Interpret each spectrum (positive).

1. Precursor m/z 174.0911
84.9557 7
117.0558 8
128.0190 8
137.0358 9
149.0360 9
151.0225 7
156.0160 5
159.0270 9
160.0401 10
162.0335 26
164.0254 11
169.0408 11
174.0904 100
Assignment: Tentative composition C11H12NO+. tR 1.0 min.

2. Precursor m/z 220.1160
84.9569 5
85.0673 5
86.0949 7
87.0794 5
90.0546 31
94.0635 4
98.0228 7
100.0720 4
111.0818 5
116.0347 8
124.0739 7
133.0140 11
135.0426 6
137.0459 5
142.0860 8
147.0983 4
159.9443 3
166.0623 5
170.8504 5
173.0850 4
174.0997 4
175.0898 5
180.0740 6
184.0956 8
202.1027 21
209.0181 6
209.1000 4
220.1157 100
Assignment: By mass alone: 142.0860 C7H12NO2+, 90.0546 C3H8NO2+. tR 0.8 min.

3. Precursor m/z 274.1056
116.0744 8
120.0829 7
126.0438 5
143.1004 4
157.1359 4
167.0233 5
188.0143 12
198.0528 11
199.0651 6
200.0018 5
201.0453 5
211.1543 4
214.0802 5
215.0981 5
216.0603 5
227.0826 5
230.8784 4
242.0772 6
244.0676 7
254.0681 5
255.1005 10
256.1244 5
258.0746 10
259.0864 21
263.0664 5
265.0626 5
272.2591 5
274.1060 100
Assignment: Tentative composition C13H17NNaO4+. This ion alone may not settle the call. tR 1.0 min.

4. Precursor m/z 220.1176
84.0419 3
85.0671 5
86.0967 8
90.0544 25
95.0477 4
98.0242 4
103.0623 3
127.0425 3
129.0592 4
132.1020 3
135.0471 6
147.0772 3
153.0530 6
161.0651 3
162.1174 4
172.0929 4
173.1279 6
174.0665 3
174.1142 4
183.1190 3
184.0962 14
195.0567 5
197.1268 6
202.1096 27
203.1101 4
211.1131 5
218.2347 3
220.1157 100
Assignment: Composition C9H18NO5+; not identified further. tR 0.8 min.

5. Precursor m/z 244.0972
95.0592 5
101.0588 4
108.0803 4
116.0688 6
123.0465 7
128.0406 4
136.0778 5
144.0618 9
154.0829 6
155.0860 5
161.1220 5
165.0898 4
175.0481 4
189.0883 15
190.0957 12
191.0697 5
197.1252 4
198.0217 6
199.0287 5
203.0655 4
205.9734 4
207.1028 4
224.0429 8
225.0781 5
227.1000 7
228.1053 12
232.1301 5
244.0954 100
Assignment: Tentative composition C14H14NO3+. tR 1.0 min.

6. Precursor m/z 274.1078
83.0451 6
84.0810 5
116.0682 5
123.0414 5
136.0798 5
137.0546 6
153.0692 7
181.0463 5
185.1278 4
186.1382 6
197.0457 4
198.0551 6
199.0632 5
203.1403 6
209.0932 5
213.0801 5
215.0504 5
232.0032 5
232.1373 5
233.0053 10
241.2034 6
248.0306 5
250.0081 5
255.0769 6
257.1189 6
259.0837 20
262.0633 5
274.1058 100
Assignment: Tentative composition C15H16NO4+. tR 1.0 min.

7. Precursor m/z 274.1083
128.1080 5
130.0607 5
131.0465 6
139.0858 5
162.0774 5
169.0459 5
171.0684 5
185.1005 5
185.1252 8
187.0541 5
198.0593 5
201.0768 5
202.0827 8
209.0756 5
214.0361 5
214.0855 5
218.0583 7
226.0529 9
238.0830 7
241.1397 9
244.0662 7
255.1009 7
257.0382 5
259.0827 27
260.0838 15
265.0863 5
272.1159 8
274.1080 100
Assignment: Precursor loses C2H4O2 to 214.0855. tR 1.0 min.

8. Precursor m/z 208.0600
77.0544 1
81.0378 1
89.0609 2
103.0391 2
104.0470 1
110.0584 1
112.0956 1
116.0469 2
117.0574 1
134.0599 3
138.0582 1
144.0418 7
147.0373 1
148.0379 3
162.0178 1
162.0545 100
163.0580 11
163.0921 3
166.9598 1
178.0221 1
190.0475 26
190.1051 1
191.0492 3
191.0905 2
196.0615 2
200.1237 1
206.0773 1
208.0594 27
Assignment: Likely formula C10H9NO4 ([M+H]+, ion C10H10NO4+). This scan alone may not settle the call. tR 0.9 min.
Annotated peaks: 208.0594: C10H10NO4+ precursor | 162.0545: C9H8NO2+
Chance of each structure for C10H9NO4 [M+H]+: 0.07 2-(6-hydroxy-2-oxo-1,3-dihydroindol-3-yl)acetic acid, O=C(O)CC1C(=O)Nc2cc(O)ccc21 | 0.06 2-(7-hydroxy-2-oxo-1,3-dihydroindol-3-yl)acetic acid, O=C(O)CC1C(=O)Nc2c(O)cccc21 | 0.04 2-(5-hydroxy-2-oxo-1,3-dihydroindol-3-yl)acetic acid, O=C(O)CC1C(=O)Nc2ccc(O)cc21 (in silico) | 0.83 not listed

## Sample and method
Source: Homo sapiens
MS platform: maXis
Study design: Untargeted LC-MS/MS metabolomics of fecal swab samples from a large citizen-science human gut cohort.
Material: feces
Extract: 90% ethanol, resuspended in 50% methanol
Clinical group: healthy
Study: AmericanGut3K dataset
Tags: Fecal
